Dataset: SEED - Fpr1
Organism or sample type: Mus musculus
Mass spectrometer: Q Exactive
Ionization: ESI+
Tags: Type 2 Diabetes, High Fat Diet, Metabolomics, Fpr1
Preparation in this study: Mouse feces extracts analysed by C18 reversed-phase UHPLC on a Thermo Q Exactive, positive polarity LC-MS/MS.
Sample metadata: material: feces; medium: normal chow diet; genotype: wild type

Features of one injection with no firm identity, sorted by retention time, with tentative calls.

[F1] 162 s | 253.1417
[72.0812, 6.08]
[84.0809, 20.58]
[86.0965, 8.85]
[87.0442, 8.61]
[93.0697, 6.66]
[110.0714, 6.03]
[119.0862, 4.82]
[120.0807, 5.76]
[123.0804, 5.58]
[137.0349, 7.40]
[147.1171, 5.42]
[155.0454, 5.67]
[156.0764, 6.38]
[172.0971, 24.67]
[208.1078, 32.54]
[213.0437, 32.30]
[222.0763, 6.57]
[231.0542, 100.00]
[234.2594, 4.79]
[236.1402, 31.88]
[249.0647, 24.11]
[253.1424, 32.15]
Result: By mass alone: 156.0764 C6H10N3O2+, 123.0804 C8H11O+, 120.0807 C8H10N+, 110.0714 C5H8N3+, 93.0697 C7H9+, 87.0442 C4H7O2+, 86.0965 C5H12N+, 84.0809 C5H10N+, 72.0812 C4H10N+. Commonly read as 84.0809 (lysine or pipecolate immonium), though other structures fit.

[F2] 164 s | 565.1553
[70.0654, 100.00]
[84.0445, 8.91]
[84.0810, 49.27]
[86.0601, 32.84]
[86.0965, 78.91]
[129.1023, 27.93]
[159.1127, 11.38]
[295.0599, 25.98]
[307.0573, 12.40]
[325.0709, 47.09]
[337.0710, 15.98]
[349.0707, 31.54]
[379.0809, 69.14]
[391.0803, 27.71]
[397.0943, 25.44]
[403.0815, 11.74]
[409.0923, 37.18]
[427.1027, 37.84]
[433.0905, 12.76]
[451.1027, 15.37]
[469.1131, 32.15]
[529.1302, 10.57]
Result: By mass alone: 159.1127 C7H15N2O2+, 129.1023 C6H13N2O+, 86.0965 C5H12N+, 86.0601 C4H8NO+, 84.0810 C5H10N+, 84.0445 C4H6NO+, 70.0654 C4H8N+. Commonly read as 86.0965 (leucine or isoleucine immonium), 84.0810 (lysine or pipecolate immonium), 70.0654 (proline immonium), though other structures fit.

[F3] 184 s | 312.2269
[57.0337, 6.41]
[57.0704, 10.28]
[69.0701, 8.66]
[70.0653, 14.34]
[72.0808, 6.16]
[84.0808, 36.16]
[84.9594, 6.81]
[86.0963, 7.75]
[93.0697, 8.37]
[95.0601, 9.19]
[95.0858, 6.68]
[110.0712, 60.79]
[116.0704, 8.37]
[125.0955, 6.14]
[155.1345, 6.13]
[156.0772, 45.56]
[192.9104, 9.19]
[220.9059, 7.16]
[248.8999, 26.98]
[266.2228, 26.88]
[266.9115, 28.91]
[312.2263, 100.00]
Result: Ranked ion formulas (unconfirmed): C16H30N3O3+ 0.41. Precursor loses CH2O2 to 266.2228. By mass alone: 116.0704 C5H10NO2+, 110.0712 C5H8N3+, 95.0858 C7H11+, 95.0601 C5H7N2+, 93.0697 C7H9+, 86.0963 C5H12N+, 84.0808 C5H10N+, 72.0808 C4H10N+, 70.0653 C4H8N+, 69.0701 C5H9+, 57.0704 C4H9+, 57.0337 C3H5O+. Commonly read as 110.0712 (histidine immonium), 84.0808 (lysine or pipecolate immonium), 70.0653 (proline immonium), though other structures fit.

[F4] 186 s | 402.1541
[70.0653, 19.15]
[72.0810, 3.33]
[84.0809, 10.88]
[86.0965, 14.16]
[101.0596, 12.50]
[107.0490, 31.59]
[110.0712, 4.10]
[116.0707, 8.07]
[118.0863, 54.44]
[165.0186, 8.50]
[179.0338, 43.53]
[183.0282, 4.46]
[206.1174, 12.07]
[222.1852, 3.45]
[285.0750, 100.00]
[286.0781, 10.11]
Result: Ion C21H24NO7+, likely [M+H]+ of C21H23NO7; structure open.
Peaks:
70.0653 = C4H8N+
84.0809 = C5H10N+
86.0965 = C5H12N+
101.0596 = C5H9O2+
107.0490 = C7H7O+
116.0707 = C5H10NO2+
118.0863 = C5H12NO2+
165.0186 = C8H5O4+
179.0338 = C9H7O4+
183.0282 = C8H7O5+
206.1174 = C12H16NO2+ (C9H8O5 lost)
285.0750 = C16H13O5+ (C5H11NO2 lost)

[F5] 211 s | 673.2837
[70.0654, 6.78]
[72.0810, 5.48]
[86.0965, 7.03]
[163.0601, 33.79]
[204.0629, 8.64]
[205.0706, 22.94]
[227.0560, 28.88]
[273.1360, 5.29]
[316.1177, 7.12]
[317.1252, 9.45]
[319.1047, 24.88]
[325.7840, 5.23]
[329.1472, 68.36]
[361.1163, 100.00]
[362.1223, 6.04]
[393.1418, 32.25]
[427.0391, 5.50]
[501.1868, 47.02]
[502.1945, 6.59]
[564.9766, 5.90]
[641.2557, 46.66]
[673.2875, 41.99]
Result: Ion C34H42N4NaO9+, likely [M+Na]+ of C34H42N4O9; structure open. This ion alone may not settle the call.
Peaks:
70.0654 = C4H8N+
72.0810 = C4H10N+
86.0965 = C5H12N+
163.0601 = C6H11O5+
204.0629 = C9H11NNaO3+
205.0706 = C8H13O6+
273.1360 = C17H18N2Na+
316.1177 = C17H18NO5+
329.1472 = C16H22N2NaO4+
361.1163 = C19H18N2NaO4+
502.1945 = C26H29N3NaO6+ (C8H13NO3 lost)
641.2557 = C33H38N4NaO8+ (CH4O lost)
673.2875 = C34H42N4NaO9+ (precursor)

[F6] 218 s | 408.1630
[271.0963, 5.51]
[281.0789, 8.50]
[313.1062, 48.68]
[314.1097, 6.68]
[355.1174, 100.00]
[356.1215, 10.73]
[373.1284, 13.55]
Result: Tentatively COc1cc(CCC(=O)O)cc(-c2cc(CCC(=O)O)cc(OC)c2O)c1O (C20H22O8, [M+NH4]+). Class: Phenylpropanoic acids.
Chance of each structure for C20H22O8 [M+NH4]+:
0.63 COc1cc(CCC(=O)O)cc(-c2cc(CCC(=O)O)cc(OC)c2O)c1O
0.37 something else
Peaks:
271.0963 = C16H15O4+ (C4H11NO4 lost)
313.1062 = C18H17O5+ (C2H9NO3 lost)
355.1174 = C20H19O6+ (2 H2O + NH3 lost)
373.1284 = C20H21O7+ (H2O + NH3 lost)

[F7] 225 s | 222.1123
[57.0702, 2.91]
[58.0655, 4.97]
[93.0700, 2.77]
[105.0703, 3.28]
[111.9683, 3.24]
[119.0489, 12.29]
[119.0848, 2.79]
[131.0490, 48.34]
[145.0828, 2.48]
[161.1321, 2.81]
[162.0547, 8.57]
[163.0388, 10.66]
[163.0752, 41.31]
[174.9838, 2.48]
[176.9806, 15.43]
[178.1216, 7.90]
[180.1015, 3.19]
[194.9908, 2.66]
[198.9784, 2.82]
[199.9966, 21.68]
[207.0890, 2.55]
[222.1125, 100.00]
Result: Ion C12H16NO3+, likely [M+H]+ of C12H15NO3; structure open.
Peaks:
57.0702 = C4H9+ (C8H7NO3 lost)
58.0655 = C3H8N+ (C9H8O3 lost)
93.0700 = C7H9+ (C5H7NO3 lost)
105.0703 = C8H9+ (C4H7NO3 lost)
119.0489 = C8H7O+ (C4H9NO2 lost)
119.0848 = C9H11+ (C3H5NO3 lost)
131.0490 = C9H7O+ (C3H9NO2 lost)
162.0547 = C9H8NO2+ (C3H8O lost)
163.0388 = C9H7O3+ (C3H9N lost)
163.0752 = C10H11O2+ (C2H5NO lost)
178.1216 = C11H16NO+ (CO2 lost)
180.1015 = C10H14NO2+ (C2H2O lost)
222.1125 = C12H16NO3+ (precursor)

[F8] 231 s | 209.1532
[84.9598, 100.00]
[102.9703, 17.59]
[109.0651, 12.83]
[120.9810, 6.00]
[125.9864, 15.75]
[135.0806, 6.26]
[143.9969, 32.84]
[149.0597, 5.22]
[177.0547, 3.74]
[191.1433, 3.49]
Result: Best ion formula, uncertain: C13H21O2+. This spectrum alone may not be enough to confirm it. Much of the strong signal is not assigned to this ion.

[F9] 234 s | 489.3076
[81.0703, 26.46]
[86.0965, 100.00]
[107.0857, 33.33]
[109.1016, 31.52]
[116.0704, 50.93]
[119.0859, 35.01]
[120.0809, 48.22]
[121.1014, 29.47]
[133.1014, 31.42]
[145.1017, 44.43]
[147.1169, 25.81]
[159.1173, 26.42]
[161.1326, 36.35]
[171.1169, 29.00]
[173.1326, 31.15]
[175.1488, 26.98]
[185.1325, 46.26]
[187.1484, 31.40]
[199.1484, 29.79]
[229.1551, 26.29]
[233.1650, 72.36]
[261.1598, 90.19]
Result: Ion C26H41N4O5+, likely [M+H]+ of C26H40N4O5; structure open. This scan alone may not settle the call.
Peaks:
81.0703 = C6H9+
86.0965 = C5H12N+
107.0857 = C8H11+
109.1016 = C8H13+
116.0704 = C5H10NO2+
119.0859 = C9H11+
120.0809 = C8H10N+
121.1014 = C9H13+
133.1014 = C10H13+
145.1017 = C11H13+
147.1169 = C11H15+
159.1173 = C12H15+
161.1326 = C12H17+
171.1169 = C13H15+
173.1326 = C13H17+
175.1488 = C13H19+
185.1325 = C14H17+
187.1484 = C14H19+
199.1484 = C15H19+
229.1551 = C11H21N2O3+
233.1650 = C14H21N2O+
261.1598 = C15H21N2O2+

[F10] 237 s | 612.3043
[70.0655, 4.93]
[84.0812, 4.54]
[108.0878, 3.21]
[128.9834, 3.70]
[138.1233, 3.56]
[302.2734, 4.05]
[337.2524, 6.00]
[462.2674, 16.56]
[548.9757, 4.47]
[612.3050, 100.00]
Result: By mass alone: 84.0812 C5H10N+, 70.0655 C4H8N+. Commonly read as 84.0812 (lysine or pipecolate immonium), 70.0655 (proline immonium), though other structures fit.

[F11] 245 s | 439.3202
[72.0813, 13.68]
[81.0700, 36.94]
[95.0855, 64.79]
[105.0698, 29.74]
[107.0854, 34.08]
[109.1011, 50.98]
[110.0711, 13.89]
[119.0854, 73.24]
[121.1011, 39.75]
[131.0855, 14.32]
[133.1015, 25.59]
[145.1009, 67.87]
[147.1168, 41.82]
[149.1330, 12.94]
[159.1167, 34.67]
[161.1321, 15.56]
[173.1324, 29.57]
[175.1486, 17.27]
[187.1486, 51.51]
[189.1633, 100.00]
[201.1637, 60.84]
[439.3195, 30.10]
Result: By mass alone: 173.1324 C13H17+, 161.1321 C12H17+, 159.1167 C12H15+, 149.1330 C11H17+, 147.1168 C11H15+, 145.1009 C11H13+, 133.1015 C10H13+, 131.0855 C10H11+, 121.1011 C9H13+, 119.0854 C9H11+, 110.0711 C5H8N3+, 109.1011 C8H13+, 107.0854 C8H11+, 105.0698 C8H9+, 95.0855 C7H11+, 81.0700 C6H9+, 72.0813 C4H10N+.

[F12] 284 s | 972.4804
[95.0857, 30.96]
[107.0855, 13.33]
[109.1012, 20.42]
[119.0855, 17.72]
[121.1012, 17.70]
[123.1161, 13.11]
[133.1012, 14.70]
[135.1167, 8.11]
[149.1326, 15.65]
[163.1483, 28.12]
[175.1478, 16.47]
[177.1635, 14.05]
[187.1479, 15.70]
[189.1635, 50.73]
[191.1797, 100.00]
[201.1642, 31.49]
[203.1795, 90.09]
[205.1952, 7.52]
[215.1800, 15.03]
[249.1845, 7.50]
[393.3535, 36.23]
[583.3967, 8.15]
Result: [M+NH4]+ of C47H70O20; a weak lead is CC1(C)CCC2(C(=O)OC3OC(CO)C(O)C(O)C3O)CCC3(C)C(=CCC4C5(C)CCC(OC6OC(C(=O)O)C(O)C7OC(O)(C(=O)O)C(OCC(=O)O)OC67)C(C)(C)C5CCC43C)C2C1 or something close to it. Class: Prenol lipids.
Chance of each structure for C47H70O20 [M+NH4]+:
0.24 CC1(C)CCC2(C(=O)OC3OC(CO)C(O)C(O)C3O)CCC3(C)C(=CCC4C5(C)CCC(OC6OC(C(=O)O)C7OC(O)(C(=O)O)C(OCC(=O)O)OC7C6O)C(C)(C)C5CCC43C)C2C1
0.07 CC1(C)CCC2(C(=O)OC3OC(CO)C(O)C(O)C3O)CCC3(C)C(=CCC4C5(C)CCC(OC6OC(C(=O)O)C(O)C7OC(O)(C(=O)O)C(OCC(=O)O)OC67)C(C)(C)C5CCC43C)C2C1
0.69 something else
Peaks:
95.0857 = C7H11+
107.0855 = C8H11+
109.1012 = C8H13+
119.0855 = C9H11+
121.1012 = C9H13+
123.1161 = C9H15+
133.1012 = C10H13+
135.1167 = C10H15+
149.1326 = C11H17+
163.1483 = C12H19+
175.1478 = C13H19+
177.1635 = C13H21+
187.1479 = C14H19+
189.1635 = C14H21+
191.1797 = C14H23+
201.1642 = C15H21+
203.1795 = C15H23+
205.1952 = C15H25+
215.1800 = C16H23+
249.1845 = C16H25O2+
583.3967 = C36H55O6+

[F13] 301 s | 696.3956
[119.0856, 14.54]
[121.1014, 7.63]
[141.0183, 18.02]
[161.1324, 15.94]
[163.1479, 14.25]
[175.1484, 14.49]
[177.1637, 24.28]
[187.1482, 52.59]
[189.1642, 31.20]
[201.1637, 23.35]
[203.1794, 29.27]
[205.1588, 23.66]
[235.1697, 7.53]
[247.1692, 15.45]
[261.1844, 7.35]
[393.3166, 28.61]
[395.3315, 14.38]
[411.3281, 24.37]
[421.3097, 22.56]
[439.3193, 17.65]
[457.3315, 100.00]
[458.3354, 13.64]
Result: [M+NH4]+ of C36H54O12; probably Medicagenic acid 3-O-b-glucuronide, CC1(C)CCC2(C(=O)O)CCC3(C)C(=CCC4C5(C)CC(O)C(OC6OC(C(=O)O)C(O)C(O)C6O)C(C)(C(=O)O)C5CCC43C)C2C1 or a near isomer.
Chance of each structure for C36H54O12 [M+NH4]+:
0.10 Medicagenic acid 3-O-b-glucuronide, CC1(C)CCC2(C(=O)O)CCC3(C)C(=CCC4C5(C)CC(O)C(OC6OC(C(=O)O)C(O)C(O)C6O)C(C)(C(=O)O)C5CCC43C)C2C1
0.90 something else
Peaks:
119.0856 = C9H11+
121.1014 = C9H13+
141.0183 = C6H5O4+
161.1324 = C12H17+
163.1479 = C12H19+
175.1484 = C13H19+
177.1637 = C13H21+
187.1482 = C14H19+
189.1642 = C14H21+
201.1637 = C15H21+
203.1794 = C15H23+
205.1588 = C14H21O+
235.1697 = C15H23O2+
247.1692 = C16H23O2+
261.1844 = C17H25O2+
393.3166 = C28H41O+
395.3315 = C28H43O+
421.3097 = C29H41O2+
439.3193 = C29H43O3+
457.3315 = C29H45O4+

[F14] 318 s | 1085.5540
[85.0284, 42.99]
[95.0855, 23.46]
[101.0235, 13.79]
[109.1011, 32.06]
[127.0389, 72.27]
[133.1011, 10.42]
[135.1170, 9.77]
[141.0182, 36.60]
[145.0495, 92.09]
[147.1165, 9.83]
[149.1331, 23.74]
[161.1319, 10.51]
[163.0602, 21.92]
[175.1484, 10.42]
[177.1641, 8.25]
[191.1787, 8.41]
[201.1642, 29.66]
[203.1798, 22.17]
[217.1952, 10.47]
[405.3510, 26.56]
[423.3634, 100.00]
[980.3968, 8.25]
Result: Ion C54H85O22+, likely [M+H]+ of C54H84O22; structure open.
Chance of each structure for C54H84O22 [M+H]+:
0.23 CC1=C(O)C(=O)CC(OC2CC(C)(C)CC3C4=CCC5C6(C)CCC(OC7OC(C(=O)O)C(O)C(O)C7OC7OC(CO)C(O)C(O)C7OC7OC(CO)C(O)C(O)C7O)C(C)(CO)C6CCC5(C)C4(C)CCC23C)O1
0.03 CC1=C(O)C(=O)CC(OC23CCC(C)(C)CC2C2=CCC4C5(C)CCC(OC6OC(C(=O)O)C(O)C(O)C6OC6OC(CO)C(O)C(O)C6OC6OC(CO)C(O)C(O)C6O)C(C)(CO)C5CCC4(C)C2(C)CC3C)O1
0.74 something else
Peaks:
85.0284 = C4H5O2+
95.0855 = C7H11+
101.0235 = C4H5O3+
109.1011 = C8H13+
127.0389 = C6H7O3+
133.1011 = C10H13+
135.1170 = C10H15+
141.0182 = C6H5O4+
145.0495 = C6H9O4+
147.1165 = C11H15+
149.1331 = C11H17+
161.1319 = C12H17+
163.0602 = C6H11O5+
175.1484 = C13H19+
177.1641 = C13H21+
191.1787 = C14H23+
201.1642 = C15H21+
203.1798 = C15H23+
217.1952 = C16H25+
405.3510 = C30H45+
423.3634 = C30H47O+

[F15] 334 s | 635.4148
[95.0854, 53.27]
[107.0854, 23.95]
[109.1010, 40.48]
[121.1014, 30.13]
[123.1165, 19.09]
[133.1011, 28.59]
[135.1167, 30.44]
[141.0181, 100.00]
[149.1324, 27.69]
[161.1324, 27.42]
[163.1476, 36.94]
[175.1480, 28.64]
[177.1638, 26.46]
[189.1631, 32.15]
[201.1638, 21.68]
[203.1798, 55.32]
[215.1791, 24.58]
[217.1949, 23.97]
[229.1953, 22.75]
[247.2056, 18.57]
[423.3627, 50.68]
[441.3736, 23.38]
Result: Ion C36H59O9+, likely [M+H]+ of C36H58O9; structure open.
Chance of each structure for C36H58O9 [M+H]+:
0.17 soyasapogenol B 3-O-beta-glucuronide, CC1(C)CC(O)C2(C)CCC3(C)C(=CCC4C5(C)CCC(OC6OC(C(=O)O)C(O)C(O)C6O)C(C)(CO)C5CCC43C)C2C1
0.83 something else
Peaks:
95.0854 = C7H11+
107.0854 = C8H11+
109.1010 = C8H13+
121.1014 = C9H13+
123.1165 = C9H15+
133.1011 = C10H13+
135.1167 = C10H15+
141.0181 = C6H5O4+
149.1324 = C11H17+
161.1324 = C12H17+
163.1476 = C12H19+
175.1480 = C13H19+
177.1638 = C13H21+
189.1631 = C14H21+
201.1638 = C15H21+
203.1798 = C15H23+
215.1791 = C16H23+
217.1949 = C16H25+
229.1953 = C17H25+
247.2056 = C17H27O+
423.3627 = C30H47O+
441.3736 = C30H49O2+ (C6H10O7 lost)

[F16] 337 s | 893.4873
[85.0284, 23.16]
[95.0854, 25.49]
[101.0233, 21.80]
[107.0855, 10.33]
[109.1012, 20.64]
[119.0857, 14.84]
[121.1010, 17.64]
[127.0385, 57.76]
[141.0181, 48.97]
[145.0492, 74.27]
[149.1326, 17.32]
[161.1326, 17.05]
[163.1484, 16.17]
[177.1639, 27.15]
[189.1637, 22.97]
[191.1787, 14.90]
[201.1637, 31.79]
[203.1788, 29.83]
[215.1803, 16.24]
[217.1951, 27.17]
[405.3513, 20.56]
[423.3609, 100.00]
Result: Best ion formula, uncertain: C47H73O16+.
Peaks:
85.0284 = C4H5O2+
95.0854 = C7H11+
101.0233 = C4H5O3+
107.0855 = C8H11+
109.1012 = C8H13+
119.0857 = C9H11+
121.1010 = C9H13+
127.0385 = C6H7O3+
141.0181 = C6H5O4+
145.0492 = C6H9O4+
149.1326 = C11H17+
161.1326 = C12H17+
163.1484 = C12H19+
177.1639 = C13H21+
189.1637 = C14H21+
191.1787 = C14H23+
201.1637 = C15H21+
203.1788 = C15H23+
215.1803 = C16H23+
217.1951 = C16H25+
405.3513 = C30H45+
423.3609 = C30H47O+

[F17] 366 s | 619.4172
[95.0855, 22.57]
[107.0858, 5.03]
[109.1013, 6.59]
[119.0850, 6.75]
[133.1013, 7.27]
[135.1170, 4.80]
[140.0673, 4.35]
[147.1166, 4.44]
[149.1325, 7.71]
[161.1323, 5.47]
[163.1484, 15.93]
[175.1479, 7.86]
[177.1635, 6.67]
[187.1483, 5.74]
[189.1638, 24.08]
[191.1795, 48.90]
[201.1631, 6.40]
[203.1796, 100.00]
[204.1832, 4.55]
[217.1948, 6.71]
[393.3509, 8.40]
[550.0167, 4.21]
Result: [M+H]+ of C36H58O8; probably CC1(C)CCC2(C(=O)OC3OC(CO)C(O)C(O)C3O)CCC3(C)C(=CCC4C5(C)CCC(O)C(C)(C)C5CCC43C)C2C1 or a near isomer. Class: Prenol lipids.
Chance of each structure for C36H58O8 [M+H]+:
0.28 CC1(C)CCC2(C(=O)OC3OC(CO)C(O)C(O)C3O)CCC3(C)C(=CCC4C5(C)CCC(O)C(C)(C)C5CCC43C)C2C1
0.09 Vitalboside A, CC1(C)CCC2(C(=O)O)CCC3(C)C(=CCC4C5(C)CCC(OC6OC(CO)C(O)C(O)C6O)C(C)(C)C5CCC43C)C2C1
0.05 CC1CCC2(C(=O)OC3OC(CO)C(O)C(O)C3O)CCC3(C)C(=CCC4C5(C)CCC(O)C(C)(C)C5CCC43C)C2C1C
0.03 CC1(C)CCC2(C(=O)OC(C=O)C(O)C(O)C(O)CO)CCC3(C)C(=CCC4C5(C)CCC(O)C(C)(C)C5CCC43C)C2C1
0.55 something else
Peaks:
95.0855 = C7H11+
107.0858 = C8H11+
109.1013 = C8H13+
119.0850 = C9H11+
133.1013 = C10H13+
135.1170 = C10H15+
147.1166 = C11H15+
149.1325 = C11H17+
161.1323 = C12H17+
163.1484 = C12H19+
175.1479 = C13H19+
177.1635 = C13H21+
187.1483 = C14H19+
189.1638 = C14H21+
191.1795 = C14H23+
201.1631 = C15H21+
203.1796 = C15H23+
217.1948 = C16H25+
393.3509 = C29H45+
